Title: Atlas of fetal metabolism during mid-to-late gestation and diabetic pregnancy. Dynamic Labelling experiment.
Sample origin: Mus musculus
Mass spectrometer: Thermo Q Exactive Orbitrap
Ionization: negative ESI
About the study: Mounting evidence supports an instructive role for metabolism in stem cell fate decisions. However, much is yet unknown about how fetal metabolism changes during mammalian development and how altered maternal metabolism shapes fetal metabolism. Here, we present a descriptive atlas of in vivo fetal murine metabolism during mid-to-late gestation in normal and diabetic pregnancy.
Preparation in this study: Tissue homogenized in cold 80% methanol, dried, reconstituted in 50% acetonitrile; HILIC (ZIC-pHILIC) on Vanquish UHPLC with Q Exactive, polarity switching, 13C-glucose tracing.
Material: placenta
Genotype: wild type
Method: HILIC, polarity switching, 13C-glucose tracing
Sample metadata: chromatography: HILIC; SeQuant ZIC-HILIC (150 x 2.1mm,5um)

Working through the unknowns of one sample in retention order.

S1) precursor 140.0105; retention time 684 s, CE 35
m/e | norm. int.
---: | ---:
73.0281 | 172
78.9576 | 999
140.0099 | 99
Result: Reads as inorganic or metal-containing ion.

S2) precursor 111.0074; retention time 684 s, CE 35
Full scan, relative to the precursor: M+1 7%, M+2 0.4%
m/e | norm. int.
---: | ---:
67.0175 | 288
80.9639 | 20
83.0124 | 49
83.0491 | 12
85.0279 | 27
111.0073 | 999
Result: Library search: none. Formula: undetermined. Mass differences fit CO to 83.0124, CO2 to 67.0175.

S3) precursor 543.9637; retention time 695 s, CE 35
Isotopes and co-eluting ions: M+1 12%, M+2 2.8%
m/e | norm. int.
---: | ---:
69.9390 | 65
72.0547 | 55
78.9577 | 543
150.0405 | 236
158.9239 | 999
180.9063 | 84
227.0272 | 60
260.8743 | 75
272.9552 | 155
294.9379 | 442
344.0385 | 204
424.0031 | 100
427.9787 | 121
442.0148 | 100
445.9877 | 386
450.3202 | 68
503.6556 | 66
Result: Reads as inorganic or metal-containing ion.

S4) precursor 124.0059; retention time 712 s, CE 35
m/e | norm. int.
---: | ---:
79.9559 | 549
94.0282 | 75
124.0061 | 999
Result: Ion formula C2H6NO3S-; adduct and structure open.

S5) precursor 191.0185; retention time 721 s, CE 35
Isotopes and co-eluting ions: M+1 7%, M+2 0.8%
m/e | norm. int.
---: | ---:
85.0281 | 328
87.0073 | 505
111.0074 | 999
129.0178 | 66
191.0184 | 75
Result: Ion formula probably C6H7O7-. The call may need more than this one scan.

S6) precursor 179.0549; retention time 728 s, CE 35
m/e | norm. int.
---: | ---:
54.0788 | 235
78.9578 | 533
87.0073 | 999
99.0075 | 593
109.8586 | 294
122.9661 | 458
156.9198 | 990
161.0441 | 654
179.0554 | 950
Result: Ion formula probably C6H11O6-. The call may need more than this one scan. Some main peaks are unassigned, so the spectrum may be mixed. The spectrum may be mixed.

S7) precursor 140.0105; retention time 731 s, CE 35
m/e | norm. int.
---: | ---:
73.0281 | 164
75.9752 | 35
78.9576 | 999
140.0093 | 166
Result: Ion formula C2H7NO4P-; adduct and structure open. This scan alone may not settle the call. The spectrum may be mixed.

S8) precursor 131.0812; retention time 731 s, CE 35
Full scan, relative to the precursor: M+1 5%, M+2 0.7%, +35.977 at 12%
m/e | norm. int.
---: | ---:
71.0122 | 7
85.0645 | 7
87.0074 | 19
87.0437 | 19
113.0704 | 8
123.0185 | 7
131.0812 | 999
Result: Ion formula C5H11N2O2-; adduct and structure open. This scan alone may not settle the call.
